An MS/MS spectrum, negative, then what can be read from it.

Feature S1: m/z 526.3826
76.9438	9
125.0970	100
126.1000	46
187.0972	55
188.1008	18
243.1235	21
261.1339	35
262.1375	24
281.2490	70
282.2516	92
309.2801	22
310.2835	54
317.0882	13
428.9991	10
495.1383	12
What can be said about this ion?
Tentative composition C30H53O7-. RT 6.9 min. Collision energy 30.

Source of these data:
Organism: Helicoverpa armigera
MS platform: Thermo Fusion Tribrid Orbitrap
Study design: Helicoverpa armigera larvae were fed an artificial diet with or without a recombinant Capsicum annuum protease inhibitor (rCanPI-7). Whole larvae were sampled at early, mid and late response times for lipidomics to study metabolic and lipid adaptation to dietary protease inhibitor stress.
Material: whole larvae
Time: early response (0.5-6 h)
Method: negative mode
Treatment: artificial diet (control)
Medium: artificial diet
Title: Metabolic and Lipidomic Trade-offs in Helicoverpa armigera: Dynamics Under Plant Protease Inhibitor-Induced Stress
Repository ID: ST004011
